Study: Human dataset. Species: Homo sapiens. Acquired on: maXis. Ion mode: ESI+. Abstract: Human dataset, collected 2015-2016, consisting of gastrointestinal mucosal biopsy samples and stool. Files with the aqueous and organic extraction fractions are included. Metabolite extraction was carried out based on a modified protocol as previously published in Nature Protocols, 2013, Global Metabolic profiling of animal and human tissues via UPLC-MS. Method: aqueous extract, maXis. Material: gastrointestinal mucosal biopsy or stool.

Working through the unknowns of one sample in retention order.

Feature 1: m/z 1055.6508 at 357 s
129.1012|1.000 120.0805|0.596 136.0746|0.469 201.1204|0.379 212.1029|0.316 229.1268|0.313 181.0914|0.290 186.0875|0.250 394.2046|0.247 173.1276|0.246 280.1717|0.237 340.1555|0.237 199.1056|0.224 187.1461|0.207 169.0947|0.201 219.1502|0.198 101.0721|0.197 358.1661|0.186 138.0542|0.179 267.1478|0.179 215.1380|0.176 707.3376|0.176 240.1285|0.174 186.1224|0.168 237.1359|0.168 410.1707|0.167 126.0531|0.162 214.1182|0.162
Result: Low-mass fragments fit 101.0721 C4H9N2O+.

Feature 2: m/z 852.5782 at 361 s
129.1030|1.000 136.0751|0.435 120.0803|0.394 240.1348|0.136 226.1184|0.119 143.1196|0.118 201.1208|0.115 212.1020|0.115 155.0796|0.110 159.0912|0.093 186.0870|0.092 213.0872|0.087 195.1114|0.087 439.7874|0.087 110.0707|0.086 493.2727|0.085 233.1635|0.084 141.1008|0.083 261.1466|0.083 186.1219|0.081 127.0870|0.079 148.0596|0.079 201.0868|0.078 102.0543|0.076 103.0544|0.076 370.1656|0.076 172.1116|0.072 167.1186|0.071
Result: Low-mass fragments fit 167.1186 C9H15N2O+, 103.0544 C8H7+, 102.0543 C4H8NO2+.

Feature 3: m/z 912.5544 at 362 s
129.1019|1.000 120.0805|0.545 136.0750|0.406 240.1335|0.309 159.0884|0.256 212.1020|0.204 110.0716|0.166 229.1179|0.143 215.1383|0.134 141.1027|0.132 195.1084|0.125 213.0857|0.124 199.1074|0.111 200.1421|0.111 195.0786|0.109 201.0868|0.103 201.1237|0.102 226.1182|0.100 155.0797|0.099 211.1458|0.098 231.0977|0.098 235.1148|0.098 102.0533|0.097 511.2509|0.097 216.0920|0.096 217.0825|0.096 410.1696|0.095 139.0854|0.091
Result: Not annotated.

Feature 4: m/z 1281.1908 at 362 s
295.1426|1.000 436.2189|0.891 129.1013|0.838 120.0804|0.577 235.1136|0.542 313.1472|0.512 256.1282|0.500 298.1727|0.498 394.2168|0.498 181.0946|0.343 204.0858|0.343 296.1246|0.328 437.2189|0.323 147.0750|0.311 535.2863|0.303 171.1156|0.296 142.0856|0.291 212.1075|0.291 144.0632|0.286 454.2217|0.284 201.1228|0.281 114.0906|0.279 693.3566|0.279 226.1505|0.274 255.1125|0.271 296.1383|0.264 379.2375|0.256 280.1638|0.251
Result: Low-mass fragments fit 147.0750 C5H11N2O3+.

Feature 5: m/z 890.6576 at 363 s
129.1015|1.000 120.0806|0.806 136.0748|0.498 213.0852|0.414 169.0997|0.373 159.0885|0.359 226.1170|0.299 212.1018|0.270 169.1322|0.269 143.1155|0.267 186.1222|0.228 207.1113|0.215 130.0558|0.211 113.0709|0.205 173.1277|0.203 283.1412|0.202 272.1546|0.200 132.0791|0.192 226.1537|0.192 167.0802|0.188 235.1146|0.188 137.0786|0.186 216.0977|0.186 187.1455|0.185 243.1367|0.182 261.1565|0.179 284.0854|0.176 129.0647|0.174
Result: Low-mass fragments fit 113.0709 C5H9N2O+.

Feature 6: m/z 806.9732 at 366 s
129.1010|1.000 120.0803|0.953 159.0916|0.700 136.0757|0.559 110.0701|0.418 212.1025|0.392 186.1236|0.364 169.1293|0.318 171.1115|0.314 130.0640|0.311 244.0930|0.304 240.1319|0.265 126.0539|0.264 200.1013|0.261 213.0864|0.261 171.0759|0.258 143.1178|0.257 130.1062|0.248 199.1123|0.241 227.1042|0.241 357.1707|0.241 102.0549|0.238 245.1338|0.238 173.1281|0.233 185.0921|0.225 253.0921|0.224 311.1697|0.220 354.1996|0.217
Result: Low-mass fragments fit 102.0549 C4H8NO2+.

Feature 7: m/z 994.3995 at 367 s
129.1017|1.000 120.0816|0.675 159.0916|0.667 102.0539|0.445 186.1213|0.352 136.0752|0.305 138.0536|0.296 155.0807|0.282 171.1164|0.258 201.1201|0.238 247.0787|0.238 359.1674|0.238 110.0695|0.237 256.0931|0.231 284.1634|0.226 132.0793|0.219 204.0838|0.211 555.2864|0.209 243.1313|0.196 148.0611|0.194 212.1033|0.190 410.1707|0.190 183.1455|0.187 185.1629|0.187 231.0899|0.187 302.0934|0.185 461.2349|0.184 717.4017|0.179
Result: Low-mass fragments fit 171.1164 C13H15+, 102.0539 C4H8NO2+.

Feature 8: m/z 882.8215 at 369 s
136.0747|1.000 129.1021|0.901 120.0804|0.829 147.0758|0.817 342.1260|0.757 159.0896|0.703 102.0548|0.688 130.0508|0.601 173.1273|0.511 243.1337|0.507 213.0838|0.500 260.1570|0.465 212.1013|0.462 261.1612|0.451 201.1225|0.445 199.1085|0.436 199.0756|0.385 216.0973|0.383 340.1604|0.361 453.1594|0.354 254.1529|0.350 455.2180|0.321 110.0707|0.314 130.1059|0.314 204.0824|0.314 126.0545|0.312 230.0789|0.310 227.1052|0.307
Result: Low-mass fragments fit 102.0548 C4H8NO2+.

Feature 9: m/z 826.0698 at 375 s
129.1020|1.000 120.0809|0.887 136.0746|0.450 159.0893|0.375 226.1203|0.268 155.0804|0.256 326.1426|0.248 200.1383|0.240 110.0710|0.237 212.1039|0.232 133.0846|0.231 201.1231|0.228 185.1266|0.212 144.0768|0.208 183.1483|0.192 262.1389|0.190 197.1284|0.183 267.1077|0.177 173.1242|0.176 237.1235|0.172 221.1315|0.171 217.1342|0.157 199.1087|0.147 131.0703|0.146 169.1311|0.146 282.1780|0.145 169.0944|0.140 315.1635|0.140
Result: No annotation.

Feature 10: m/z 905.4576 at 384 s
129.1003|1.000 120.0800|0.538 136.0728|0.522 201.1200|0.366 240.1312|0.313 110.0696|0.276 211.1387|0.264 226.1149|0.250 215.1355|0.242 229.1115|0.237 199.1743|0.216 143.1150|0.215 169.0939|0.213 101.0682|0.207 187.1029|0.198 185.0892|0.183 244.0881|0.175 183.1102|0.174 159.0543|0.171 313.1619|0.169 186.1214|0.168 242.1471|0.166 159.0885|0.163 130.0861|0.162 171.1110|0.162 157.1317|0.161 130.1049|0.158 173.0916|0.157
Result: Unknown.

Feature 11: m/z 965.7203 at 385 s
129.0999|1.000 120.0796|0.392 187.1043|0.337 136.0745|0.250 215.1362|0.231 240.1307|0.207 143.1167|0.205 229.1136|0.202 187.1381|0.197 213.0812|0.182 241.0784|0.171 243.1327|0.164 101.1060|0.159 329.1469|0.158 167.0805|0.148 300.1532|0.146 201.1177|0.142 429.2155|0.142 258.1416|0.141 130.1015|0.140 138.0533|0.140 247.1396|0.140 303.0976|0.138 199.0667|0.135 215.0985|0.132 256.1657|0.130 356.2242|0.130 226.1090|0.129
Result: Low-mass fragments fit 101.1060 C5H13N2+.

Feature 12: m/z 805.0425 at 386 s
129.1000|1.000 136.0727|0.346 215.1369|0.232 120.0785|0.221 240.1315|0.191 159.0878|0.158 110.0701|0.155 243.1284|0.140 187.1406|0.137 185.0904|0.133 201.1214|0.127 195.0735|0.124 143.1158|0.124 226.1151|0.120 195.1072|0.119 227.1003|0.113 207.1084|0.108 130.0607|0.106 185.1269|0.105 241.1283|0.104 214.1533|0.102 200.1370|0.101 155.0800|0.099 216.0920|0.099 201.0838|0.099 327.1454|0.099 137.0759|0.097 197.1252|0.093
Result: No confident match or formula.

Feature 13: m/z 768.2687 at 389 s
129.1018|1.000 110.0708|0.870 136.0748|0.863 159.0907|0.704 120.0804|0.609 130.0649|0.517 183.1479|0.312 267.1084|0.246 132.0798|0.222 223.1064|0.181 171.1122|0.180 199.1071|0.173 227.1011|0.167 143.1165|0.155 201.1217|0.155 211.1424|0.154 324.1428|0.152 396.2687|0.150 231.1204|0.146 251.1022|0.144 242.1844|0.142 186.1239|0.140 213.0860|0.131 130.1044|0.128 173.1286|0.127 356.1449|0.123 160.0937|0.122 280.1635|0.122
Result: Low-mass fragments fit 130.0649 C9H8N+. Possible markers: 130.0649 (indole methylene).

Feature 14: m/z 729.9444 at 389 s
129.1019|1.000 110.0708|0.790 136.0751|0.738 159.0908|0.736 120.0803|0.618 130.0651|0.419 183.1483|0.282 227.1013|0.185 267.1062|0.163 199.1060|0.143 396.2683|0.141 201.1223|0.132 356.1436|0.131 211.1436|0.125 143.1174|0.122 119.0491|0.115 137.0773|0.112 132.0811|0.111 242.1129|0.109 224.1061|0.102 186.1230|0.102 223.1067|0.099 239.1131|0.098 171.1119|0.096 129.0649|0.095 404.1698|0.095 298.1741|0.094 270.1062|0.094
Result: Low-mass fragments fit 132.0811 C9H10N+, 130.0651 C9H8N+. Possible markers: 130.0651 (indole methylene).

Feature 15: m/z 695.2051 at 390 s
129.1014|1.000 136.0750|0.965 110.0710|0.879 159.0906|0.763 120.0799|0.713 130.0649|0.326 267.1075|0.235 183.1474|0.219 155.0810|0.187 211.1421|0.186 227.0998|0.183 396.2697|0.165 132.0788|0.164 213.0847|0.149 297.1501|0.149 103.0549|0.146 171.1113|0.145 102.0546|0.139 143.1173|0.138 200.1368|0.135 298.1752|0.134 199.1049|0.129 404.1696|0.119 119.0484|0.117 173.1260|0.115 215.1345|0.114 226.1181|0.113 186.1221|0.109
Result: Low-mass fragments fit 130.0649 C9H8N+, 103.0549 C8H7+, 102.0546 C4H8NO2+. Possible markers: 130.0649 (indole methylene).

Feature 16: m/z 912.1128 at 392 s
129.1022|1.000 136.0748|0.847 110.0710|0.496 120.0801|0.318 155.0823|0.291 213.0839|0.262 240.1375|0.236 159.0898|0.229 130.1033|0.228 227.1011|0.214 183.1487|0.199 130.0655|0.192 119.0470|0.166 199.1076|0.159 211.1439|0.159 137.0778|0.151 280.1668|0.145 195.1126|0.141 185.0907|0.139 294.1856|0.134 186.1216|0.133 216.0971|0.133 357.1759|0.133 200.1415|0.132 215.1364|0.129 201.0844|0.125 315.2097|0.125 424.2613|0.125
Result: Low-mass fragments fit 130.0655 C9H8N+. Possible markers: 130.0655 (indole methylene).

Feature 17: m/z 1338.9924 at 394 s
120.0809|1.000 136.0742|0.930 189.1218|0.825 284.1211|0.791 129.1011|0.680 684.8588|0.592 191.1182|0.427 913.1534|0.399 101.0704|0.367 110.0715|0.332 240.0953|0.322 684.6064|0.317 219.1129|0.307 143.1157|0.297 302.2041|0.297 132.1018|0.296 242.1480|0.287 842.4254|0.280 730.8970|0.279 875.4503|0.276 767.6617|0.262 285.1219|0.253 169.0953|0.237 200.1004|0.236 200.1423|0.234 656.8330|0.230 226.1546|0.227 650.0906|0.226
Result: Low-mass fragments fit 101.0704 C4H9N2O+.

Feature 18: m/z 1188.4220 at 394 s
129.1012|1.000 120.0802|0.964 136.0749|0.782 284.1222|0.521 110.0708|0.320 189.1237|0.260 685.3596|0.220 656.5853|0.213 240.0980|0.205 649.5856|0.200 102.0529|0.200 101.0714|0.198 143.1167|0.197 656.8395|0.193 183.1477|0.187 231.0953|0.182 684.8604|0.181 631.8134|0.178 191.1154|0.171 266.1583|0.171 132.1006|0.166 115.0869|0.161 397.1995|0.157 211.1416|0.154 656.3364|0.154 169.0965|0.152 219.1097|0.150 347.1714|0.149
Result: Low-mass fragments fit 115.0869 C5H11N2O+, 101.0714 C4H9N2O+.

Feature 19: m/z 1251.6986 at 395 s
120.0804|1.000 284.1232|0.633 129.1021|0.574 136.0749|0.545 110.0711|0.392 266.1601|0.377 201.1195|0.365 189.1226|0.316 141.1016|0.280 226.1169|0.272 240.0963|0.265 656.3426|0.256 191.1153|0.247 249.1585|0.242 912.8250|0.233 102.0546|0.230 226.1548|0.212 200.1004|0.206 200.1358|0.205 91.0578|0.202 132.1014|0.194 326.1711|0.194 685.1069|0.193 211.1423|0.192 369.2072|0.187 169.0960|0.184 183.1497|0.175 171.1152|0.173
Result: Low-mass fragments fit 102.0546 C4H8NO2+.
